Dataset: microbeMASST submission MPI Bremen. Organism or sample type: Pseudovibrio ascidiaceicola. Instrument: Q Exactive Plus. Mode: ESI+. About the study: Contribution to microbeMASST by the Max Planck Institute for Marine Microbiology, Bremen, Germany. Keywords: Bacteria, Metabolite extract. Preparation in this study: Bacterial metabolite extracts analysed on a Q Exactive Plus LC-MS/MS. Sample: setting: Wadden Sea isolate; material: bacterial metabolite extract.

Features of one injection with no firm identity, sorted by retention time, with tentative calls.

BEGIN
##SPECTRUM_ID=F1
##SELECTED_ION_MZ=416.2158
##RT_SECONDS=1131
70.0655 (0.17) <C4H8N+>
115.0864 (1.00) <C5H11N2O+>
116.0706 (0.09) <C5H10NO2+>
116.0898 (0.26)
133.0965 (0.04) <C5H13N2O2+>
204.0518 (0.05)
362.3222 (0.05)
380.3336 (0.06)
383.2187 (0.06)
399.3285 (0.04)
END
Tentative composition C22H30N3O5+.

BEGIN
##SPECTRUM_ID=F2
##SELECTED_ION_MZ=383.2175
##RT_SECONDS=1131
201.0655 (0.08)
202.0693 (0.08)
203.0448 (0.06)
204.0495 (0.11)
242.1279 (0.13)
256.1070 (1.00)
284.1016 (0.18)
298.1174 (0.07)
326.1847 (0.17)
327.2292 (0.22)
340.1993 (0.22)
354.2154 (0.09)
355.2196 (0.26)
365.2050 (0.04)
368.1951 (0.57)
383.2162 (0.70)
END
Formula candidates: C17H36O7P+ 0.76; C22H32NaO4+ 0.09. Top candidate: [M+H]+ of C17H35O7P. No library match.

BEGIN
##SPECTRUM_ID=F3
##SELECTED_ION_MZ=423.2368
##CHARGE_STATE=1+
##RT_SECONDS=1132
266.1273 (0.09) <C16H16N3O+>
282.1225 (0.04) <C16H16N3O2+>
310.1904 (0.07) <C19H24N3O+>
351.2289 (1.00) <C22H29N3O+•>
352.2001 (0.46) <C21H26N3O2+ loss of C3H5NO>
366.2142 (0.05)
367.2237 (0.53) <C22H29N3O2+•>
END
Tentative composition C24H31N4O3+. This ion alone may not settle the call.

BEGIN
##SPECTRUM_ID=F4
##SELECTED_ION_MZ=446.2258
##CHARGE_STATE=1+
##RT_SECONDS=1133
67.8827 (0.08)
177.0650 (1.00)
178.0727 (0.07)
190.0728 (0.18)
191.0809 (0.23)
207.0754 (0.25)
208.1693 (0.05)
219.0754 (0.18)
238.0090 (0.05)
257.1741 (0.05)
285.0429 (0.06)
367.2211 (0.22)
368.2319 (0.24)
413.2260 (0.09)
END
Formula candidates: C23H32N3O6+ 0.27. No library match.

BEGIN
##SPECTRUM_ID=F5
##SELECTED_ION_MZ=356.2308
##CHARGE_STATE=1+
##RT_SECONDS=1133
236.1635 (0.05) <C14H22NO2+>
257.1151 (0.04)
307.2033 (0.29) <C20H25N3+•>
309.8994 (0.05)
328.2368 (0.94) <C20H30N3O+ loss of CO>
338.2211 (1.00) <C21H28N3O+ loss of H2O>
356.2309 (0.76) <C21H30N3O2+ precursor>
END
Tentative composition C21H30N3O2+.

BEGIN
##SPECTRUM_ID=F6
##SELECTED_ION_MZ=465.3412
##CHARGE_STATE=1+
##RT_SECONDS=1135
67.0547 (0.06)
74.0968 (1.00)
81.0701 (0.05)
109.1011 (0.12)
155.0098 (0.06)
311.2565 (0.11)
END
By mass alone: 109.1011 C8H13+, 74.0968 C4H12N+, 67.0547 C5H7+. Formula candidates: C25H45N4O4+ 0.35. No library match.

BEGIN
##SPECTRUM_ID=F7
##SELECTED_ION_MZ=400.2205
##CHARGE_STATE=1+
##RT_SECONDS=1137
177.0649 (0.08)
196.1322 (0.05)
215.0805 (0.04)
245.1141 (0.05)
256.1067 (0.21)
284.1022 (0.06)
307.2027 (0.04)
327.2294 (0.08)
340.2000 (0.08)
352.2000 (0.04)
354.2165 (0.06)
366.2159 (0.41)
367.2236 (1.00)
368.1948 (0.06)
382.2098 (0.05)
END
Tentative composition C22H30N3O4+.

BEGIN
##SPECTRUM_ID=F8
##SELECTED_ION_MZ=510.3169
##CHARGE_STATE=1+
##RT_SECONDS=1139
58.0656 (0.49) <C3H8N+>
68.0617 (0.04)
84.9327 (0.05)
95.0855 (0.08) <C7H11+>
109.1009 (0.05) <C8H13+>
156.0415 (0.27) <C3H11NO4P+>
184.0717 (0.05)
227.2037 (0.05)
236.2365 (0.07) <C16H30N+>
239.8194 (0.05)
327.9677 (0.04)
337.2721 (1.00) <C21H37O3+>
355.2833 (0.26) <C21H39O4+>
369.2265 (0.06)
405.8014 (0.05)
END
C24H49NO8P+; most likely C24H48NO8P as [M+H]+. No structure assigned. Class: Glycerophospholipids.
Possible structures for C24H48NO8P [M+H]+ (probability): 0.17 CCCCCCCCC(=O)OCC(COP(=O)(O)OCCNC)OC(=O)CCCCCCCC (in silico); 0.83 none of these

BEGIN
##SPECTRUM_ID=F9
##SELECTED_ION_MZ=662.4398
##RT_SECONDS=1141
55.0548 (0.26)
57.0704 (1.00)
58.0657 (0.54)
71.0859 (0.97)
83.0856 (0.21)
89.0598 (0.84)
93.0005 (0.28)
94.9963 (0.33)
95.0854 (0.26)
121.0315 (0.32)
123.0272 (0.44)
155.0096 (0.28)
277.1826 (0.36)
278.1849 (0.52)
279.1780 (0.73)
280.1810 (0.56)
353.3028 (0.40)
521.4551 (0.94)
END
By mass alone: 95.0854 C7H11+, 89.0598 C4H9O2+, 83.0856 C6H11+, 71.0859 C5H11+. Often a marker: 89.0598 (polyethylene glycol unit); isomers are possible. No formula scored well. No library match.

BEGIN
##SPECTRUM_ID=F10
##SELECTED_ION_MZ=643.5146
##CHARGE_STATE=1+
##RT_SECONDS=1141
81.0701 (0.05) <C6H9+>
95.0859 (0.05) <C7H11+>
256.2621 (0.04) <C16H34NO+>
262.2513 (0.60) <C18H32N+>
280.2612 (0.20)
500.4805 (1.00) <C34H62NO+>
518.4914 (0.29) <C34H64NO2+>
END
[M+H]+ of C36H71N2O5P; a weak lead is CCCCCCCCCC=CCCC=CC(O)C(COP(=O)(O)CCN)NC(=O)CCCCCCCCCCCCCCC or something close to it.
Possible structures for C36H71N2O5P [M+H]+ (probability): 0.54 CCCCCCCCCC=CCCC=CC(O)C(COP(=O)(O)CCN)NC(=O)CCCCCCCCCCCCCCC; 0.46 none of these

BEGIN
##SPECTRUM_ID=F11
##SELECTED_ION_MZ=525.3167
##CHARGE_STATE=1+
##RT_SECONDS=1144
67.8817 (0.05)
69.0699 (0.04) <C5H9+>
81.0700 (0.07) <C6H9+>
83.0858 (0.05) <C6H11+>
95.0857 (0.13) <C7H11+>
98.9837 (0.05) <H4O4P+>
109.1013 (0.05) <C8H13+>
155.0096 (0.15) <C3H8O5P+>
353.3033 (1.00) <C22H41O3+>
END
C25H50O9P+; most likely C25H49O9P as [M+H]+. No structure assigned. Class: Glycerophospholipids.

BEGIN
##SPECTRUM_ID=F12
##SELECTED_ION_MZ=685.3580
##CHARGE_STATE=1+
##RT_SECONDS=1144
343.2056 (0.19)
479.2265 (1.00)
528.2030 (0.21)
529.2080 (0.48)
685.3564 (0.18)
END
Formula candidates: C35H57O11S+ 0.16. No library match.

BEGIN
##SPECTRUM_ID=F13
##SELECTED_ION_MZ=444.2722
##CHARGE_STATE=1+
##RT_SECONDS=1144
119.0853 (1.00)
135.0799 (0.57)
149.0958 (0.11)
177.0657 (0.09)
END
Formula candidates: C26H38NO5+ 0.86. Assuming C26H38NO5+: peaks explained: 149.0958 C10H13O+, 135.0799 C9H11O+, 119.0853 C9H11+. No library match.

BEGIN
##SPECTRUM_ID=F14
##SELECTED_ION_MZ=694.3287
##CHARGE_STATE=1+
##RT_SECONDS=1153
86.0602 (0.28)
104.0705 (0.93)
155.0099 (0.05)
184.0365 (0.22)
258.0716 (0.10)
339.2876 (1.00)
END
By mass alone: 104.0705 C4H10NO2+, 86.0602 C4H8NO+. No formula scored well. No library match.

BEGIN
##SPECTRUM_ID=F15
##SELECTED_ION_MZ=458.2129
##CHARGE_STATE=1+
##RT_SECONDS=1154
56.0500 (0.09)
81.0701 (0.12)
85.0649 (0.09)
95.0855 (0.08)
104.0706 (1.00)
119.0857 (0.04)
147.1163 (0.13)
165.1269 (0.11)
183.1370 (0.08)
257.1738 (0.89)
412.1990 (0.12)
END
Formula candidates: C23H33NNaO7+ 0.56. Top candidate: [M+Na]+ of C23H33NO7. Assuming C23H33NNaO7+: main product ions: 257.1738 C14H25O4+, 183.1370 C11H19O2+, 165.1269 C11H17O+, 147.1163 C11H15+, 119.0857 C9H11+, 104.0706 C4H10NO2+, 95.0855 C7H11+, 85.0649 C5H9O+, 81.0701 C6H9+, 56.0500 C3H6N+. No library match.

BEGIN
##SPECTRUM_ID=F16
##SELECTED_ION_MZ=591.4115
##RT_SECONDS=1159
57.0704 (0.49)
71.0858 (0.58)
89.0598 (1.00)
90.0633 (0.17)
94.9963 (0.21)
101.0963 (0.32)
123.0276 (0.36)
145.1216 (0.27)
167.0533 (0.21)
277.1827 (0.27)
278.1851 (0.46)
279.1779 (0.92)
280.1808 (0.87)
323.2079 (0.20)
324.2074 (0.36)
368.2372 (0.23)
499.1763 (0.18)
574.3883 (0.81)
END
By mass alone: 101.0963 C6H13O+, 89.0598 C4H9O2+, 71.0858 C5H11+, 57.0704 C4H9+. Often a marker: 89.0598 (polyethylene glycol unit); isomers are possible. Formula candidates: C29H59N4O6S+ 0.10. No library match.

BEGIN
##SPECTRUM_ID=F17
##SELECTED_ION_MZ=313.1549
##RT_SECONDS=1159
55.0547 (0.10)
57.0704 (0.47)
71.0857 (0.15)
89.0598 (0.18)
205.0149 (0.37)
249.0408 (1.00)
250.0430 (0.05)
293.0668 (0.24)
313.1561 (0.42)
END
By mass alone: 89.0598 C4H9O2+, 71.0857 C5H11+, 55.0547 C4H7+. Often a marker: 89.0598 (polyethylene glycol unit); isomers are possible. No formula scored well. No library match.

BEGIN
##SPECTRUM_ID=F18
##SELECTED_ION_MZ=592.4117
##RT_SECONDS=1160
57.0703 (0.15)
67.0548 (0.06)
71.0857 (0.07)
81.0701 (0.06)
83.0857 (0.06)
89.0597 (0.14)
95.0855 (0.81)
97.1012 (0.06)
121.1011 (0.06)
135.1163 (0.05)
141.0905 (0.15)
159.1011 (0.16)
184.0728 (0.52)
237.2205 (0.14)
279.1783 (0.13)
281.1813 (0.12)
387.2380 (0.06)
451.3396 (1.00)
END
By mass alone: 159.1011 C8H15O3+, 141.0905 C8H13O2+, 135.1163 C10H15+, 121.1011 C9H13+, 97.1012 C7H13+, 95.0855 C7H11+, 89.0597 C4H9O2+, 83.0857 C6H11+, 81.0701 C6H9+, 71.0857 C5H11+, 57.0703 C4H9+. No formula scored well. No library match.

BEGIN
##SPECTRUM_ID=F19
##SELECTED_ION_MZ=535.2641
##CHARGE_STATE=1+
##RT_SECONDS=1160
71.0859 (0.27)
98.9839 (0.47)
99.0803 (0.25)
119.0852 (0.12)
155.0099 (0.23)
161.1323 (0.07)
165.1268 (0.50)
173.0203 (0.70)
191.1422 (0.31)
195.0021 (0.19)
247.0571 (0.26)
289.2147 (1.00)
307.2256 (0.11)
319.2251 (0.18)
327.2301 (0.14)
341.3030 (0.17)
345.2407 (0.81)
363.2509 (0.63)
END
By mass alone: 165.1268 C11H17O+, 161.1323 C12H17+, 119.0852 C9H11+, 99.0803 C6H11O+, 71.0859 C5H11+. Formula candidates: C25H44O10P+ 0.44. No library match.

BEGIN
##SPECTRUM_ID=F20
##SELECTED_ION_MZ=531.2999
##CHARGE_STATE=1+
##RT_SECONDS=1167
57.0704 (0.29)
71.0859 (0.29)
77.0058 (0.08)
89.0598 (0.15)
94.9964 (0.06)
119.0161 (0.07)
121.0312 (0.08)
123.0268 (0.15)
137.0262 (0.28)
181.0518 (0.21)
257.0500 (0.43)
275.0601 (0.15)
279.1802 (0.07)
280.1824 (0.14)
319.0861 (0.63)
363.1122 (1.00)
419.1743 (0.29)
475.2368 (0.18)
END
By mass alone: 89.0598 C4H9O2+, 71.0859 C5H11+. Often a marker: 89.0598 (polyethylene glycol unit); isomers are possible. No formula scored well. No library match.

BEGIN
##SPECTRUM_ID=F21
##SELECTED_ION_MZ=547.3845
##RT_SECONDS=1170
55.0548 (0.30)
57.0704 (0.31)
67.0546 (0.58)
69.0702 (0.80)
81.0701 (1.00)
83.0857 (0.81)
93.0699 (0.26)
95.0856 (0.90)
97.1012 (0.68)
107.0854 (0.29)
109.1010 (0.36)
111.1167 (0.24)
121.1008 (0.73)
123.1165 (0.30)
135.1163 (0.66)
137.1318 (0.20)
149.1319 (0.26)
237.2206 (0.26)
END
By mass alone: 149.1319 C11H17+, 137.1318 C10H17+, 135.1163 C10H15+, 123.1165 C9H15+, 121.1008 C9H13+, 111.1167 C8H15+, 109.1010 C8H13+, 107.0854 C8H11+, 97.1012 C7H13+, 95.0856 C7H11+, 93.0699 C7H9+, 83.0857 C6H11+, 81.0701 C6H9+, 69.0702 C5H9+, 67.0546 C5H7+, 57.0704 C4H9+. Formula candidates: C30H51N4O5+ 0.14. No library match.

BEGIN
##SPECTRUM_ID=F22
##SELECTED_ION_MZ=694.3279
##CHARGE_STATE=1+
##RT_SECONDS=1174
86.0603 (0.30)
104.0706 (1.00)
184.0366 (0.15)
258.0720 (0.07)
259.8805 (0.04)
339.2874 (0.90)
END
By mass alone: 104.0706 C4H10NO2+, 86.0603 C4H8NO+. Formula candidates: C35H49N3NaO10+ 0.25. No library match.

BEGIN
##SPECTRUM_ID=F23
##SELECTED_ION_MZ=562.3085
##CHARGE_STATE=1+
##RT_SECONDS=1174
120.9660 (0.08)
195.0023 (0.04) <C3H9NaO6P+>
242.0267 (0.05)
298.0525 (0.04)
339.2883 (0.18) <C21H39O3+>
441.2343 (0.13)
459.2462 (1.00) <C21H41NaO7P+>
END
Tentative composition C25H50NNaO9P+.

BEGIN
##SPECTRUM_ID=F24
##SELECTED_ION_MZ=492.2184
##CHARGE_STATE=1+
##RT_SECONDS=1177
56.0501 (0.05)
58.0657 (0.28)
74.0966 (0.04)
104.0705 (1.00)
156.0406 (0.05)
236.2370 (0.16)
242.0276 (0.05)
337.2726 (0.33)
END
By mass alone: 104.0705 C4H10NO2+, 58.0657 C3H8N+. No formula scored well. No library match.

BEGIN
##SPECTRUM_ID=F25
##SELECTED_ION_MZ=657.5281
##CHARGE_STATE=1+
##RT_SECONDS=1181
67.8851 (0.04)
81.0699 (0.06) <C6H9+>
95.0855 (0.06) <C7H11+>
184.0723 (0.17) <C5H15NO4P+>
262.2520 (0.60) <C18H32N+>
294.2781 (0.22) <C19H36NO+>
500.4806 (0.04) <C34H62NO+>
514.4965 (1.00) <C35H64NO+>
532.5068 (0.28) <C35H66NO2+>
END
Tentative composition C37H74N2O5P+.
Possible structures for C37H73N2O5P [M+H]+ (probability): 0.16 CCCCCCCCCC=CCCC=CC(O)C(COP(=O)(O)CCN)NC(=O)CCCCCCCCCCCCCCCC (in silico); 0.84 none of these
